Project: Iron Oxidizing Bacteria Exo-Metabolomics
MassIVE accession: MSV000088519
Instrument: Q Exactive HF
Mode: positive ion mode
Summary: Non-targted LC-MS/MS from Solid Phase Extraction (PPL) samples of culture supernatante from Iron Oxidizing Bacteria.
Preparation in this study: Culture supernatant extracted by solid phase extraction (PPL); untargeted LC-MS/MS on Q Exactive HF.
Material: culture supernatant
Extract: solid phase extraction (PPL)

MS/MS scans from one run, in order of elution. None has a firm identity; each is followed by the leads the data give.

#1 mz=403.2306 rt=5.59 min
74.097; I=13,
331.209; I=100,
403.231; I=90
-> Tentative composition C18H36NaO8+. Estimated probability 0.57.
Peaks:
403.231: C18H36NaO8+ (precursor)
331.209: C15H32NaO6+ loss of C3H4O2

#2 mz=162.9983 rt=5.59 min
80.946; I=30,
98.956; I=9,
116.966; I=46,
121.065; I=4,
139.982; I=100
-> Reads as inorganic or metal-containing ion. Estimated probability 0.80.

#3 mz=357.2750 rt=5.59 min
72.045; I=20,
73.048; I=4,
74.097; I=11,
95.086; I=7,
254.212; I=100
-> Tentative composition C19H37N2O4+. Estimated probability 0.71.
Peaks:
254.212: C15H28NO2+
95.086: C7H11+
74.097: C4H12N+
72.045: C3H6NO+

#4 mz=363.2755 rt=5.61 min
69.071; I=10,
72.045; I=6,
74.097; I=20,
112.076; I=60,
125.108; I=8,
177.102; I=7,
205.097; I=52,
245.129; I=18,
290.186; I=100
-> By mass alone: 125.108 C7H13N2+, 112.076 C6H10NO+, 74.097 C4H12N+, 72.045 C3H6NO+, 69.071 C5H9+. No confident formula. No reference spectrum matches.

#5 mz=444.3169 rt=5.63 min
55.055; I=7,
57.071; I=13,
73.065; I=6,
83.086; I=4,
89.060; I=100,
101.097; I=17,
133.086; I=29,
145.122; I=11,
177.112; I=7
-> Tentatively CCCCOCCOCCOCCOCCOCCOCCOCCOCCO (C20H42O9, [M+NH4]+). Likely class: Organooxygen compounds. Estimated probability 0.64.
Peaks:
177.112: C8H17O4+
145.122: C8H17O2+
133.086: C6H13O3+
101.097: C6H13O+
89.060: C4H9O2+
83.086: C6H11+
73.065: C4H9O+
57.071: C4H9+
55.055: C4H7+
Ranked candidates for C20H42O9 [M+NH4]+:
CCCCOCCOCCOCCOCCOCCOCCOCCOCCO (0.64)
not listed (0.36)

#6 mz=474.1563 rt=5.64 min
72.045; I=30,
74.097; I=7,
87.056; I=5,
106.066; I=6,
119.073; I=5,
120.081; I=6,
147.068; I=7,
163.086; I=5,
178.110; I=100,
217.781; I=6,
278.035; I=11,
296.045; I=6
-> By mass alone: 120.081 C8H10N+, 106.066 C7H8N+, 87.056 C3H7N2O+, 74.097 C4H12N+, 72.045 C3H6NO+. Candidate ion formulas, none certain: C28H20N5O3+ 0.13. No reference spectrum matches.

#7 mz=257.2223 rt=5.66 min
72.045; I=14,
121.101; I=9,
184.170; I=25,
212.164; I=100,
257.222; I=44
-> Ion C14H29N2O2+, likely [M+H]+ of C14H28N2O2; structure open. Likely class: Fatty Acyls. Estimated probability 0.89.
Peaks:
257.222: C14H29N2O2+ (precursor)
212.164: C12H22NO2+ loss of C2H7N
184.170: C11H22NO+ loss of C3H7NO
121.101: C9H13+
72.045: C3H6NO+
Ranked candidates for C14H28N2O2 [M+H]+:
N,N,N',N'-tetramethyldecanediamide, CN(C)C(=O)CCCCCCCCC(=O)N(C)C (0.46)
not listed (0.54)

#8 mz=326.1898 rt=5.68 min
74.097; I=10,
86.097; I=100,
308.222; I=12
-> By mass alone: 86.097 C5H12N+, 74.097 C4H12N+. Possible markers: 86.097 (leucine or isoleucine immonium). Candidate ion formulas, none certain: C16H28N3O2S+ 0.31; C24H24N+ 0.21. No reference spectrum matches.

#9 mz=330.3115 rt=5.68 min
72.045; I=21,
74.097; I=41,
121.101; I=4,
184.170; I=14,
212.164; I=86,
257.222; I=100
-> By mass alone: 74.097 C4H12N+, 72.045 C3H6NO+. No confident formula. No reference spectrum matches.

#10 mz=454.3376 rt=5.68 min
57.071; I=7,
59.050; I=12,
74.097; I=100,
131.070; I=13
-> Candidate ion formulas, none certain: C22H48NO8+ 0.66. If C22H48NO8+: fragment formulas: 131.070 C6H11O3+, 59.050 C3H7O+, 57.071 C4H9+. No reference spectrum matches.

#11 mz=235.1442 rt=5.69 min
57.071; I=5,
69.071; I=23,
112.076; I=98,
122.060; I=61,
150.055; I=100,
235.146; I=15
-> Tentatively N-(4-hydroxyphenyl)-N-methylpiperidine-1-carboxamide, CN(C(=O)N1CCCCC1)c1ccc(O)cc1 or a related isomer (C13H18N2O2, [M+H]+). Estimated probability 0.51.
Peaks:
235.146: C13H19N2O2+ (precursor)
150.055: C8H8NO2+ loss of C5H11N
122.060: C7H8NO+
112.076: C6H10NO+
69.071: C5H9+
57.071: C4H9+
Ranked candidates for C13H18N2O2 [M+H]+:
N-(4-hydroxyphenyl)-N-methylpiperidine-1-carboxamide, CN(C(=O)N1CCCCC1)c1ccc(O)cc1 (0.17)
not listed (0.83)

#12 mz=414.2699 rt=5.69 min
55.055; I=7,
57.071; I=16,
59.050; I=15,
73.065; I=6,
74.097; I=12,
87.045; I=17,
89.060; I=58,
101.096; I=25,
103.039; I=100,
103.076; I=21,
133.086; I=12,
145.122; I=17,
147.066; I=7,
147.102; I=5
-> Tentatively CCCCOCCOCCOCCOCCOCCOCCOCC(=O)O (C18H36O9, [M+NH4]+). Estimated probability 0.66.
Peaks:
147.102: C7H15O3+
147.066: C6H11O4+
145.122: C8H17O2+
133.086: C6H13O3+
103.076: C5H11O2+
103.039: C4H7O3+
101.096: C6H13O+
89.060: C4H9O2+
87.045: C4H7O2+
73.065: C4H9O+
59.050: C3H7O+
57.071: C4H9+
55.055: C4H7+
Ranked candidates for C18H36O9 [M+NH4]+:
CCCCOCCOCCOCCOCCOCCOCCOCC(=O)O (0.66)
CC(C)(C)OC(=O)COCCOCCOCCOCCOCCOCCO (0.04)
not listed (0.30)

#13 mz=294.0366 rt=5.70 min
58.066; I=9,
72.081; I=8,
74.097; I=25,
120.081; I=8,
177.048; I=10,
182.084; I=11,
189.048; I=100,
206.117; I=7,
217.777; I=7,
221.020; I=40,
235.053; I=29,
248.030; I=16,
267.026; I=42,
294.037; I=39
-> Losses from the precursor: HCN to 267.026. By mass alone: 74.097 C4H12N+, 72.081 C4H10N+, 58.066 C3H8N+. No confident formula. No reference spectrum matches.

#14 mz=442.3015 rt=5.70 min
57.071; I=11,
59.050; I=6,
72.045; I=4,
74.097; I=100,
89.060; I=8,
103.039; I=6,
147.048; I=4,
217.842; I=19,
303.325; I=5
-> By mass alone: 103.039 C4H7O3+, 89.060 C4H9O2+, 74.097 C4H12N+. Candidate ion formulas, none certain: C20H44NO9+ 0.38. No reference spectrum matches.

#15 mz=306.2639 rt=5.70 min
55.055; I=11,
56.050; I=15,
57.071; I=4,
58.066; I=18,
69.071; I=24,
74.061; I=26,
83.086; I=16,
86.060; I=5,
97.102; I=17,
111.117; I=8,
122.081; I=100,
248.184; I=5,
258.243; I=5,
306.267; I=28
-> Tentative composition C16H36NO4+. Estimated probability 0.88.
Peaks:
306.267: C16H36NO4+ (precursor)
258.243: C15H32NO2+ loss of CH4O2
122.081: C4H12NO3+
111.117: C8H15+
97.102: C7H13+
86.060: C4H8NO+
83.086: C6H11+
74.061: C3H8NO+
69.071: C5H9+
58.066: C3H8N+
57.071: C4H9+
56.050: C3H6N+
55.055: C4H7+
Ranked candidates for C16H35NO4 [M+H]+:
2-hydroxy-N,N-bis(2-hydroxyethyl)dodecan-1-amine oxide, CCCCCCCCCCC(O)C[N+]([O-])(CCO)CCO (0.16)
[O-][N+](CCO)(CCO)CCCCCCCCCCCCO (in silico) (0.12)
not listed (0.72)

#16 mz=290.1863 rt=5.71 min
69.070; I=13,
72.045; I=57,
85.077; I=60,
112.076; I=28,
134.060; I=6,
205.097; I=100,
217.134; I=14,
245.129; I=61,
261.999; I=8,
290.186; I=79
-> Losses from the precursor: C2H7N to 245.129. Candidate ion formulas, none certain: C16H24N3O2+ 0.68. If C16H24N3O2+: main product ions: 245.129 C14H17N2O2+, 217.134 C13H17N2O+, 205.097 C11H13N2O2+, 134.060 C8H8NO+, 112.076 C6H10NO+, 85.077 C4H9N2+, 72.045 C3H6NO+, 69.070 C5H9+. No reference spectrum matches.

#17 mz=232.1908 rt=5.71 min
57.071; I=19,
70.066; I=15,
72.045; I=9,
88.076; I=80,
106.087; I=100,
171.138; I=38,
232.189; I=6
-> Likely N,N-bis(2-hydroxyethyl)octanamide, CCCCCCCC(=O)N(CCO)CCO (C12H25NO3, [M+H]+). Likely class: Fatty Acyls. Estimated probability 0.77.
Peaks:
232.189: C12H26NO3+ (precursor)
171.138: C10H19O2+ loss of C2H7NO
106.087: C4H12NO2+ (*N(CCO)CCO)
88.076: C4H10NO+
72.045: C3H6NO+
70.066: C4H8N+
57.071: C4H9+ (*CCCC)
Ranked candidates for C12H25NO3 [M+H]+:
N,N-bis(2-hydroxyethyl)octanamide, CCCCCCCC(=O)N(CCO)CCO (0.77)
not listed (0.23)

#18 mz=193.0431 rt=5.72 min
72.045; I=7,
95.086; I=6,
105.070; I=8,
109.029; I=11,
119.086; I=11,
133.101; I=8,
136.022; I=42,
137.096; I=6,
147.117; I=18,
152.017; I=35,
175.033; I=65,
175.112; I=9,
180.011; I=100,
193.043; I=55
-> Losses from the precursor: H2O to 175.033. By mass alone: 105.070 C8H9+. No confident formula. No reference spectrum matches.

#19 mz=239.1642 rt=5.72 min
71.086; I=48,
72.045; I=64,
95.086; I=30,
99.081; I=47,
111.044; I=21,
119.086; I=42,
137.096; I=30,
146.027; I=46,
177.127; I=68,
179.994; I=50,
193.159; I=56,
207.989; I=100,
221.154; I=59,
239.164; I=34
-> Composition C14H23O3+; not identified further. Estimated probability 0.99.
Peaks:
239.164: C14H23O3+ (precursor)
221.154: C14H21O2+ loss of H2O
193.159: C13H21O+ loss of CH2O2
177.127: C12H17O+ loss of C2H6O2
137.096: C9H13O+
119.086: C9H11+
111.044: C6H7O2+
99.081: C6H11O+
95.086: C7H11+
71.086: C5H11+

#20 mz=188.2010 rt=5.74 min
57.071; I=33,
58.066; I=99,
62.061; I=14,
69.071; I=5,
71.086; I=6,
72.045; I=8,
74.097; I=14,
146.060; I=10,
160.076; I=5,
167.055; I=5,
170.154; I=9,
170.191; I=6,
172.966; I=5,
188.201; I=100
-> Ion C11H26NO+, likely [M+H]+ of C11H25NO; structure open. Likely class: Organonitrogen compounds. Estimated probability 0.87.
Peaks:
188.201: C11H26NO+ (precursor)
170.191: C11H24N+ loss of H2O
74.097: C4H12N+
71.086: C5H11+
69.071: C5H9+
62.061: C2H8NO+
58.066: C3H8N+
57.071: C4H9+

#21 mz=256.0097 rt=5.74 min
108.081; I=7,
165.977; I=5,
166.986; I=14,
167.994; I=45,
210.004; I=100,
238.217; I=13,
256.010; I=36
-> Tentatively 3-(1,3-benzothiazol-2-ylsulfanyl)-2-hydroxypropanoic acid, O=C(O)C(O)CSc1nc2ccccc2s1 (C10H9NO3S2, [M+H]+). Likely class: Benzothiazoles. Estimated probability 0.51.
Peaks:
256.010: C10H10NO3S2+ (precursor)
210.004: C9H8NOS2+ loss of CH2O2
167.994: C7H6NS2+ loss of C3H4O3
166.986: C7H5NS2+•
108.081: C7H10N+
Ranked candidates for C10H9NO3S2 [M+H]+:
3-(1,3-benzothiazol-2-ylsulfanyl)-2-hydroxypropanoic acid, O=C(O)C(O)CSc1nc2ccccc2s1 (0.51)
not listed (0.49)

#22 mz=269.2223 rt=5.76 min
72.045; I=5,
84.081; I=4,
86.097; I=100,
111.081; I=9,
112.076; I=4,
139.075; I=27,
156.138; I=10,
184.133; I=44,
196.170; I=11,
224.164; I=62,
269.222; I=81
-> Ion C15H29N2O2+, likely [M+H]+ of C15H28N2O2; structure open. Estimated probability 0.83.
Peaks:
269.222: C15H29N2O2+ (precursor)
224.164: C13H22NO2+ loss of C2H7N
196.170: C12H22NO+ loss of C3H7NO
184.133: C10H18NO2+ loss of C5H11N
156.138: C9H18NO+
139.075: C8H11O2+
112.076: C6H10NO+
111.081: C7H11O+
86.097: C5H12N+
84.081: C5H10N+
72.045: C3H6NO+

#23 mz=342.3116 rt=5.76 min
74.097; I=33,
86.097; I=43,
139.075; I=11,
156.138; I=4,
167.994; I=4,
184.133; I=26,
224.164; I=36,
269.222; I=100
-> By mass alone: 86.097 C5H12N+, 74.097 C4H12N+. Possible markers: 86.097 (leucine or isoleucine immonium). No confident formula. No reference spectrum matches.

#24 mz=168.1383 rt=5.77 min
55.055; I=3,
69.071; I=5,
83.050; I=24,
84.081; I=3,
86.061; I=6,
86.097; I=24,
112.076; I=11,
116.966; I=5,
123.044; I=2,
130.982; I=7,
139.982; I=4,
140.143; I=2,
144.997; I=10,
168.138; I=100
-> Ion C10H18NO+, likely [M+H]+ of C10H17NO; structure open. Estimated probability 0.85.
Peaks:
168.138: C10H18NO+ (precursor)
140.143: C9H18N+ loss of CO
112.076: C6H10NO+ loss of C4H8
86.097: C5H12N+ loss of C5H6O
86.061: C4H8NO+ loss of C6H10
84.081: C5H10N+ loss of C5H8O
83.050: C5H7O+ loss of C5H11N
69.071: C5H9+ loss of C5H9NO
55.055: C4H7+

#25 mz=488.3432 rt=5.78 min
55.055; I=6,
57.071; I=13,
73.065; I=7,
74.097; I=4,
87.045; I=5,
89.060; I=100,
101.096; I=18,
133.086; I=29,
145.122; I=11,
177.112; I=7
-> Tentatively CCCCOCCOCCOCCOCCOCCOCCOCCOCCOCCO (C22H46O10, [M+NH4]+). Likely class: Organooxygen compounds. Estimated probability 0.64.
Peaks:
177.112: C8H17O4+
145.122: C8H17O2+
133.086: C6H13O3+
101.096: C6H13O+
89.060: C4H9O2+
87.045: C4H7O2+
73.065: C4H9O+
57.071: C4H9+
55.055: C4H7+
Ranked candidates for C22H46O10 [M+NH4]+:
CCCCOCCOCCOCCOCCOCCOCCOCCOCCOCCO (0.64)
not listed (0.36)

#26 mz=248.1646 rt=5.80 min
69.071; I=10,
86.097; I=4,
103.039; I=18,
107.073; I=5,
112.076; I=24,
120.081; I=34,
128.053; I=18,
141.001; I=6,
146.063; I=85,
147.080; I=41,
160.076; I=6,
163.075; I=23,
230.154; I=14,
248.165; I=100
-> Ion C15H22NO2+, likely [M+H]+ of C15H21NO2; structure open. Estimated probability 0.86.
Peaks:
248.165: C15H22NO2+ (precursor)
230.154: C15H20NO+ loss of H2O
163.075: C10H11O2+ loss of C5H11N
160.076: C10H10NO+ loss of C5H12O
147.080: C10H11O+
120.081: C8H10N+
112.076: C6H10NO+
86.097: C5H12N+
69.071: C5H9+

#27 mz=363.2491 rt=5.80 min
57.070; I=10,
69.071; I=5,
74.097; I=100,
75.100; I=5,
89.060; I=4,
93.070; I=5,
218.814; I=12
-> Tentative composition C17H35N2O6+. Estimated probability 0.68.
Peaks:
93.070: C7H9+
89.060: C4H9O2+
74.097: C4H12N+
69.071: C5H9+
57.070: C4H9+

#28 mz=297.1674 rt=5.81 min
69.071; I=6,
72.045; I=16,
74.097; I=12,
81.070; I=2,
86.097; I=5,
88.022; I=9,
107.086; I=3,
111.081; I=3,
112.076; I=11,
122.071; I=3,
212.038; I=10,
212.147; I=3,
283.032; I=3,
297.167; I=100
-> By mass alone: 112.076 C6H10NO+, 111.081 C7H11O+, 107.086 C8H11+, 86.097 C5H12N+, 81.070 C6H9+, 74.097 C4H12N+, 72.045 C3H6NO+. Possible markers: 86.097 (leucine or isoleucine immonium). No confident formula. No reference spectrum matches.

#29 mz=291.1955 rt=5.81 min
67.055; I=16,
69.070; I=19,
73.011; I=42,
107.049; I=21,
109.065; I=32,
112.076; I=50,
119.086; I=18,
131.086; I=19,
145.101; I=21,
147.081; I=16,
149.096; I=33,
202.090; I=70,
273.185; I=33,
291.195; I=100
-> Composition C18H27O3+; not identified further. Estimated probability 1.00.
Peaks:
291.195: C18H27O3+ (precursor)
273.185: C18H25O2+ loss of H2O
149.096: C10H13O+
147.081: C10H11O+
145.101: C11H13+
131.086: C10H11+
119.086: C9H11+
109.065: C7H9O+
107.049: C7H7O+
69.070: C5H9+
67.055: C5H7+
